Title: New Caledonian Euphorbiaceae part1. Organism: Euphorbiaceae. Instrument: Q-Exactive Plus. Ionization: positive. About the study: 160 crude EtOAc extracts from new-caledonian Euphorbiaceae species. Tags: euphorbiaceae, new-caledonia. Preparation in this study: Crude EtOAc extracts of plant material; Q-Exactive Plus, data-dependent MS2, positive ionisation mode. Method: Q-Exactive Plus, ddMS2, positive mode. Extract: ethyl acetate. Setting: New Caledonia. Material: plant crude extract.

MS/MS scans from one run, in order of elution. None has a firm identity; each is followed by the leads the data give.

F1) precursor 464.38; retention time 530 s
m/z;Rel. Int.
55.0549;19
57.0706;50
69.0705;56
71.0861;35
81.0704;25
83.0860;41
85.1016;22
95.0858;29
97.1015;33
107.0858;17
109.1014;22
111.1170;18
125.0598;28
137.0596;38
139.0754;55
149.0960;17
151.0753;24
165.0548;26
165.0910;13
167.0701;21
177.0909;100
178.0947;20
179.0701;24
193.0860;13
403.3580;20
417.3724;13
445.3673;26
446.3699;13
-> Tentative composition C29H51O4+. The selected precursor is its M+1 isotope peak. Estimated probability 0.88.

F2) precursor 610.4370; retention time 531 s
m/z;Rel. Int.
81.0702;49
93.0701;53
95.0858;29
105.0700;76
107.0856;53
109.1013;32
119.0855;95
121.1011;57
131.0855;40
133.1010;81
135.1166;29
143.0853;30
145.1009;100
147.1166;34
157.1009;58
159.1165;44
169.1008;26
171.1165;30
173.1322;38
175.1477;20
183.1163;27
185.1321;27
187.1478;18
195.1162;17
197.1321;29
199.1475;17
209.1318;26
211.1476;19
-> Small ions: 173.1322 C13H17+, 171.1165 C13H15+, 169.1008 C13H13+, 159.1165 C12H15+, 157.1009 C12H13+, 147.1166 C11H15+, 145.1009 C11H13+, 143.0853 C11H11+, 131.0855 C10H11+, 119.0855 C9H11+, 109.1013 C8H13+, 107.0856 C8H11+, 105.0700 C8H9+, 95.0858 C7H11+, 93.0701 C7H9+, 81.0702 C6H9+.

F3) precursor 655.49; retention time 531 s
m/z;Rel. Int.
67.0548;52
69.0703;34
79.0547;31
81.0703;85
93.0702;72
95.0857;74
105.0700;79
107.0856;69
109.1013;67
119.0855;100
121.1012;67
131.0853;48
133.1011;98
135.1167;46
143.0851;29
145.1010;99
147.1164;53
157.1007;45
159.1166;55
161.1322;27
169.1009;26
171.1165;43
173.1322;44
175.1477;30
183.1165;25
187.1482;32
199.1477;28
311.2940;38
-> Small ions: 173.1322 C13H17+, 171.1165 C13H15+, 169.1009 C13H13+, 161.1322 C12H17+, 159.1166 C12H15+, 157.1007 C12H13+, 147.1164 C11H15+, 145.1010 C11H13+, 143.0851 C11H11+, 131.0853 C10H11+, 119.0855 C9H11+, 109.1013 C8H13+, 107.0856 C8H11+, 105.0700 C8H9+, 95.0857 C7H11+, 93.0702 C7H9+, 81.0703 C6H9+, 79.0547 C6H7+, 69.0703 C5H9+, 67.0548 C5H7+.

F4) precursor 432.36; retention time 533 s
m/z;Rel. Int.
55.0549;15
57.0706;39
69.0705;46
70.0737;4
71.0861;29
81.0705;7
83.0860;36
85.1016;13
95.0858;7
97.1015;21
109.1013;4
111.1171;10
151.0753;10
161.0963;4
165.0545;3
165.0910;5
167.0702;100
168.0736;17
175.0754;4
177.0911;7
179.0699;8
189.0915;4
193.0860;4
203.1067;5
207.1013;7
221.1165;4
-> Small ions: 111.1171 C8H15+, 97.1015 C7H13+, 95.0858 C7H11+, 85.1016 C6H13+, 83.0860 C6H11+, 81.0705 C6H9+, 71.0861 C5H11+, 69.0705 C5H9+, 57.0706 C4H9+, 55.0549 C4H7+.

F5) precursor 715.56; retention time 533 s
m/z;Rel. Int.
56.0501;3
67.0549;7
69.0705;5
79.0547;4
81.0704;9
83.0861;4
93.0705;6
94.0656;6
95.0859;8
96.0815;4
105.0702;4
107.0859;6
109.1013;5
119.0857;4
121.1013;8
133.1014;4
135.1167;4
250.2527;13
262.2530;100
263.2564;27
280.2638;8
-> Small ions: 107.0859 C8H11+, 95.0859 C7H11+, 94.0656 C6H8N+, 93.0705 C7H9+, 81.0704 C6H9+, 67.0549 C5H7+.

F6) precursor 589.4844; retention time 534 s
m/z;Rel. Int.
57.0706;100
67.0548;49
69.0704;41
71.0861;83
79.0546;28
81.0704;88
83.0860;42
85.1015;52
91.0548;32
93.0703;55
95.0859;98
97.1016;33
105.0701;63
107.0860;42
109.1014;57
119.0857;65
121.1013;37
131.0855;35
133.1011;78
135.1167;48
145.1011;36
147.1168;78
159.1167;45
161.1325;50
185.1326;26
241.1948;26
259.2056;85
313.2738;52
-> Small ions: 161.1325 C12H17+, 159.1167 C12H15+, 147.1168 C11H15+, 145.1011 C11H13+, 131.0855 C10H11+, 119.0857 C9H11+, 109.1014 C8H13+, 107.0860 C8H11+, 105.0701 C8H9+, 97.1016 C7H13+, 95.0859 C7H11+, 93.0703 C7H9+, 91.0548 C7H7+, 85.1015 C6H13+, 83.0860 C6H11+, 81.0704 C6H9+, 79.0546 C6H7+, 71.0861 C5H11+, 69.0704 C5H9+, 67.0548 C5H7+, 57.0706 C4H9+. Often a marker: 91.0548 (benzyl or tropylium); isomers are possible.

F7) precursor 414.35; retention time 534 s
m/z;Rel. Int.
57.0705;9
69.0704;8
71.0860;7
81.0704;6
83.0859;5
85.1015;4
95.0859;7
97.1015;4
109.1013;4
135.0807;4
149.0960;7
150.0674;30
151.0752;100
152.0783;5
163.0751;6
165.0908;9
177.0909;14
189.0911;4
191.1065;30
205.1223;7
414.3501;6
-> Small ions: 95.0859 C7H11+, 81.0704 C6H9+, 71.0860 C5H11+, 69.0704 C5H9+, 57.0705 C4H9+.

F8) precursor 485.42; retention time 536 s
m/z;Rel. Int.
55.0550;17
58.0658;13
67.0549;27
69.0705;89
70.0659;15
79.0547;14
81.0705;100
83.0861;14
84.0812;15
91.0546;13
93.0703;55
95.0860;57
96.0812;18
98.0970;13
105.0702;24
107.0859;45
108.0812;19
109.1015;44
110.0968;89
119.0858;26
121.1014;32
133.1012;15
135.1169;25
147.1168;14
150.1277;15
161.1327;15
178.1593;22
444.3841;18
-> Tentative composition C32H54NO2+. The selected precursor is its M+1 isotope peak. Estimated probability 0.59.

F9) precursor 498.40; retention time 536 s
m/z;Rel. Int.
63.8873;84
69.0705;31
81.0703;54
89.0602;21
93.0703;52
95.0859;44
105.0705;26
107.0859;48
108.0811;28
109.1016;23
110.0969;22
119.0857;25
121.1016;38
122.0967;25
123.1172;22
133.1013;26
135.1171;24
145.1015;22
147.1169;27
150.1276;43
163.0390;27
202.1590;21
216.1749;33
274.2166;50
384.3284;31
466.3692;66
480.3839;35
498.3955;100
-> Small ions: 150.1276 C10H16N+, 147.1169 C11H15+, 145.1015 C11H13+, 123.1172 C9H15+, 122.0967 C8H12N+, 119.0857 C9H11+, 110.0969 C7H12N+, 109.1016 C8H13+, 108.0811 C7H10N+, 107.0859 C8H11+, 105.0705 C8H9+, 95.0859 C7H11+, 93.0703 C7H9+, 89.0602 C4H9O2+, 81.0703 C6H9+, 69.0705 C5H9+. Often a marker: 89.0602 (polyethylene glycol unit); isomers are possible.

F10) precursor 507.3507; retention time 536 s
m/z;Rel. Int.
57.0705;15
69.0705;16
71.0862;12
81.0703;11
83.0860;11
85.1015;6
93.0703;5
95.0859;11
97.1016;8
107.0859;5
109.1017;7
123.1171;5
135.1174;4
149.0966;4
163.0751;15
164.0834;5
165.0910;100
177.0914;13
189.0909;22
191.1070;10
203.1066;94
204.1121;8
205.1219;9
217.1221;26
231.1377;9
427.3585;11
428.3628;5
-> Small ions: 109.1017 C8H13+, 97.1016 C7H13+, 95.0859 C7H11+, 93.0703 C7H9+, 85.1015 C6H13+, 83.0860 C6H11+, 81.0703 C6H9+, 71.0862 C5H11+, 69.0705 C5H9+, 57.0705 C4H9+.

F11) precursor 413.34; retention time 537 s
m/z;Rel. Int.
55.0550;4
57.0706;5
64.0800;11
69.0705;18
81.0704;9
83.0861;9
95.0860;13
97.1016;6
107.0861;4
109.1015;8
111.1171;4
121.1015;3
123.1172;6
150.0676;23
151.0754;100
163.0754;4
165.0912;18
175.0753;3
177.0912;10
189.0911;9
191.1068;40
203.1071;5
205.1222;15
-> Small ions: 123.1172 C9H15+, 109.1015 C8H13+, 97.1016 C7H13+, 95.0860 C7H11+, 83.0861 C6H11+, 81.0704 C6H9+, 69.0705 C5H9+, 57.0706 C4H9+.

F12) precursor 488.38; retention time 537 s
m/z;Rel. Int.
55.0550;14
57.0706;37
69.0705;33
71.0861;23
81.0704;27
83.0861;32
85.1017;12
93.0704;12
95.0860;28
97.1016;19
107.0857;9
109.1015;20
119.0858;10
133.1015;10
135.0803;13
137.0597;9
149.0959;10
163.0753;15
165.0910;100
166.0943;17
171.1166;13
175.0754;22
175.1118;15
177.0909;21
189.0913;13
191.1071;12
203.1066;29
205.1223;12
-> Small ions: 171.1166 C13H15+, 119.0858 C9H11+, 109.1015 C8H13+, 107.0857 C8H11+, 97.1016 C7H13+, 95.0860 C7H11+, 93.0704 C7H9+, 85.1017 C6H13+, 83.0861 C6H11+, 81.0704 C6H9+, 71.0861 C5H11+, 69.0705 C5H9+, 57.0706 C4H9+, 55.0550 C4H7+.

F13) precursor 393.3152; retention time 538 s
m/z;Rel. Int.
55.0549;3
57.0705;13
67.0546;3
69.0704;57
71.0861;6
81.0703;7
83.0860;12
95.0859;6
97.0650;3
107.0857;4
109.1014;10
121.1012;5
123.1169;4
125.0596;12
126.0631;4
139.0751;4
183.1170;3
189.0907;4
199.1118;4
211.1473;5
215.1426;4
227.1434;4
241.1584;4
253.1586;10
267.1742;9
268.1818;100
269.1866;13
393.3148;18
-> Small ions: 125.0596 C7H9O2+, 109.1014 C8H13+, 95.0859 C7H11+, 83.0860 C6H11+, 81.0703 C6H9+, 71.0861 C5H11+, 69.0704 C5H9+, 57.0705 C4H9+.

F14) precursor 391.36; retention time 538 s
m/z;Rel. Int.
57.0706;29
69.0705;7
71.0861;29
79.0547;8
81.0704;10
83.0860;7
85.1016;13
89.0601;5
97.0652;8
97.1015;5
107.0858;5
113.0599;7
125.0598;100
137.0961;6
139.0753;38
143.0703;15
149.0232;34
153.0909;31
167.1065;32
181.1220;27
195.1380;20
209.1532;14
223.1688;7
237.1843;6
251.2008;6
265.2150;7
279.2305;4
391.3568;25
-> Small ions: 143.0703 C7H11O3+, 137.0961 C9H13O+, 125.0598 C7H9O2+, 113.0599 C6H9O2+, 97.0652 C6H9O+, 85.1016 C6H13+, 83.0860 C6H11+, 81.0704 C6H9+, 79.0547 C6H7+, 71.0861 C5H11+, 69.0705 C5H9+, 57.0706 C4H9+.

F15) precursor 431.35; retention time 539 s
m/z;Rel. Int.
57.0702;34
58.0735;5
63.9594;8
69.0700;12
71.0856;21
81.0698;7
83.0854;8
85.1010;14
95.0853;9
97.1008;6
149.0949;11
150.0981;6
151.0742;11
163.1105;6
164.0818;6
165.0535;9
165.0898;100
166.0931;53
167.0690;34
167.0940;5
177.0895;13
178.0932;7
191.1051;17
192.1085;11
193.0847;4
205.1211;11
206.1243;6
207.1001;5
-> Small ions: 97.1008 C7H13+, 95.0853 C7H11+, 85.1010 C6H13+, 83.0854 C6H11+, 81.0698 C6H9+, 71.0856 C5H11+, 69.0700 C5H9+, 57.0702 C4H9+.
